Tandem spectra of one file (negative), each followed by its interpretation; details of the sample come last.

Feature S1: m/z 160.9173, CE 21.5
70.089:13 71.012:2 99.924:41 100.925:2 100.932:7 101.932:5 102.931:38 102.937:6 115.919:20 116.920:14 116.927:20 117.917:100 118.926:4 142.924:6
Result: Reads as inorganic or metal-containing ion. The spectrum may be mixed. RT = 18.6 min

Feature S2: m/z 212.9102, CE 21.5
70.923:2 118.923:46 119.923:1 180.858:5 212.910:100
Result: Reads as inorganic or metal-containing ion. RT = 18.6 min

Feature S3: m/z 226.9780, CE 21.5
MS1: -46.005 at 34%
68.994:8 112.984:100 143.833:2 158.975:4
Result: Reads as inorganic or metal-containing ion. This scan alone may not settle the call. RT = 18.6 min

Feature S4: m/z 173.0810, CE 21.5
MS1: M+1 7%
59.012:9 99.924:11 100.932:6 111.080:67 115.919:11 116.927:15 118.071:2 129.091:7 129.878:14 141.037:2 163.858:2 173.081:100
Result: Reads as inorganic or metal-containing ion. This scan alone may not settle the call. RT = 18.6 min

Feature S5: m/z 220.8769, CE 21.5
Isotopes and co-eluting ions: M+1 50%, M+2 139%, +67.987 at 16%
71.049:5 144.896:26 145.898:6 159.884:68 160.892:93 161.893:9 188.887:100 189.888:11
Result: Reads as inorganic or metal-containing ion. RT = 18.6 min

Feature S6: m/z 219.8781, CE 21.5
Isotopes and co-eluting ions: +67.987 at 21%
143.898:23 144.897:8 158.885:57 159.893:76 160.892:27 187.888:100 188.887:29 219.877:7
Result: Reads as inorganic or metal-containing ion. RT = 18.6 min

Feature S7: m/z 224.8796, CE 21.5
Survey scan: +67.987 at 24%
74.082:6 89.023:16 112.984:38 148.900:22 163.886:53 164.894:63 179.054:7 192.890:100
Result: Reads as inorganic or metal-containing ion. RT = 18.6 min

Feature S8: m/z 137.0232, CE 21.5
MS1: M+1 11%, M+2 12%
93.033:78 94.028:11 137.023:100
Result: Reads as inorganic or metal-containing ion. This scan alone may not settle the call. RT = 18.6 min

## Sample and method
Species: Solanum lycopersicum
Mass spectrometer: Thermo Q Exactive Plus Orbitrap
Preparation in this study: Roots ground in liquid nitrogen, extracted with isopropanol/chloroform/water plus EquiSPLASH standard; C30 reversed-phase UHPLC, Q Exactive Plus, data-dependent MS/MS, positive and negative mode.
Treatment: hypoxia (48 h waterlogging)
Extract: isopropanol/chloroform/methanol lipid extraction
Material: roots
Strain: Moneymaker
Method: C30 reversed phase, negative mode
Title: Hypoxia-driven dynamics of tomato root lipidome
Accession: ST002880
